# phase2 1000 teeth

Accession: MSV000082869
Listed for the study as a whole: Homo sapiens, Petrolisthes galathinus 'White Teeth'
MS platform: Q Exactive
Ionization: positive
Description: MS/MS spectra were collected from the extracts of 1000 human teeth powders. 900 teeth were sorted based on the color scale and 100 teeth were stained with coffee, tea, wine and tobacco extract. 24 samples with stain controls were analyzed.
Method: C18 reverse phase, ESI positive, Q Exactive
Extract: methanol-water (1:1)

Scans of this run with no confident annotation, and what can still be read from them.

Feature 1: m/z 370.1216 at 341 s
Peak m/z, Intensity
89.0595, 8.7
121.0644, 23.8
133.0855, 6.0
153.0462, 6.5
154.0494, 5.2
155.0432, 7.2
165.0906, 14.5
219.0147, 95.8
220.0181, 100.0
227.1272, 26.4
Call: Small ions: 121.0644 C8H9O+, 89.0595 C4H9O2+. No confident formula. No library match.

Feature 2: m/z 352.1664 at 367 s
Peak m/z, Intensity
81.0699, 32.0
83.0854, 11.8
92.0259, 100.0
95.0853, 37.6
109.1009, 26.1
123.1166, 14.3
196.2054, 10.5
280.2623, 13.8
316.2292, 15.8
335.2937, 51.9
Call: Best ion formula, uncertain: C19H27ClNO3+.
Chance of each structure for C19H26ClNO3 [M+H]+: Virantmycin, COCC1(CCC(C)=C(C)C)Nc2ccc(C(=O)O)cc2CC1Cl (32%); COCC(Cl)(CCC(C)=C(C)C)C1Cc2cc(C(=O)O)ccc2N1 (13%); none of these (55%)

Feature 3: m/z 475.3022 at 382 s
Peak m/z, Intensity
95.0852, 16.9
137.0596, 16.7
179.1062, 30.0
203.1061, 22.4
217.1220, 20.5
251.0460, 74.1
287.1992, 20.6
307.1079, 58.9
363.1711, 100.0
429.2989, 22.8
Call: Neutral losses: CH2O2 to 429.2989. Small ions: 95.0852 C7H11+. No confident formula. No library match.

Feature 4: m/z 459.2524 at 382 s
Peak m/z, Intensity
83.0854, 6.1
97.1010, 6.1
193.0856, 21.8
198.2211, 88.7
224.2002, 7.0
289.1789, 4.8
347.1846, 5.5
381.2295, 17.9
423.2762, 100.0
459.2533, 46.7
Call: Neutral losses: HCl to 423.2762. Small ions: 97.1010 C7H13+, 83.0854 C6H11+. No confident formula. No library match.

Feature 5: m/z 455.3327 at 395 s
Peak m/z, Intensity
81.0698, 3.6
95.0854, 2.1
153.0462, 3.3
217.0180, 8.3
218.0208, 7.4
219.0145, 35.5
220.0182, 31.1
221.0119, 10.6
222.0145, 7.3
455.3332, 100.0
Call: Ion formula C24H48NaO6+; adduct and structure open. Another ion of the same compound would help confirm this.

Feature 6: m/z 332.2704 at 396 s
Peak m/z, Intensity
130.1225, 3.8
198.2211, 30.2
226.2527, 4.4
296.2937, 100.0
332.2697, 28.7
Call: Neutral losses: HCl to 296.2937. Best ion formula, uncertain: C19H39ClNO+.
Chance of each structure for C19H38ClNO [M+H]+: N-(3-chloropropyl)hexadecanamide, CCCCCCCCCCCCCCCC(=O)NCCCCl (46%); none of these (54%)

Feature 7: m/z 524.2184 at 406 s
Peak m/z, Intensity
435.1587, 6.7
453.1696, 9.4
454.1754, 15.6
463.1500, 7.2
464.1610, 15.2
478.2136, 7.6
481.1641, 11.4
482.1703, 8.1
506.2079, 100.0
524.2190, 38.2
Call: Neutral losses: H2O to 506.2079. Ranked ion formulas (unconfirmed): C28H31FN3O6+, score 0.23; C31H30N3O5+, score 0.18; C25H32F2N3O7+, score 0.11. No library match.

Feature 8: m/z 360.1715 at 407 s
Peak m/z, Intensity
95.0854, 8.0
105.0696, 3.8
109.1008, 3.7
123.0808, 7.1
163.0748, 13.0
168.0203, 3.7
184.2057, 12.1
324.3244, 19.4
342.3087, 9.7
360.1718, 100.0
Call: Small ions: 123.0808 C8H11O+, 105.0696 C8H9+, 95.0854 C7H11+. No confident formula. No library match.

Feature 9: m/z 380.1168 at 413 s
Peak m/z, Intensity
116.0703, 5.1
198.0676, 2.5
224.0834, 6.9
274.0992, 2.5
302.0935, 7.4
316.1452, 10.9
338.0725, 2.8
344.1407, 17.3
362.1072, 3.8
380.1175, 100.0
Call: Neutral losses: H2O to 362.1072, HCl to 344.1407. Small ions: 116.0703 C5H10NO2+. Ranked ion formulas (unconfirmed): C20H24Cl2NO2+, score 0.55; C18H20ClFN3O3+, score 0.45. The first would be C20H23Cl2NO2 as [M+H]+. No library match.

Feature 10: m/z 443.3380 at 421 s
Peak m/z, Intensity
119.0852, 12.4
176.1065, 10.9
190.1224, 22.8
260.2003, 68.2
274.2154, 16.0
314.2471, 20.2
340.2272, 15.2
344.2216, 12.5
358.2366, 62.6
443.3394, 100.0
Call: Small ions: 119.0852 C9H11+. No confident formula. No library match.

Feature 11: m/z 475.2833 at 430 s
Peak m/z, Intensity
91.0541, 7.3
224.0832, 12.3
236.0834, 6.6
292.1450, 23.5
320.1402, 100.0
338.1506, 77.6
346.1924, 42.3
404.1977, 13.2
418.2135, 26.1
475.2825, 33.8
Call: Small ions: 91.0541 C7H7+. Ranked ion formulas (unconfirmed): C31H39O4+, score 0.65. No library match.

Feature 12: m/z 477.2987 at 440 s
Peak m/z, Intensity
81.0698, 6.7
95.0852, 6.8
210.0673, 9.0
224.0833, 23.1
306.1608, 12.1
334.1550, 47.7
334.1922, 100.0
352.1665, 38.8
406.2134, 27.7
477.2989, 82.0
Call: Small ions: 95.0852 C7H11+, 81.0698 C6H9+. Ranked ion formulas (unconfirmed): C31H41O4+, score 0.74. The first would be C31H40O4 as [M+H]+. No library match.
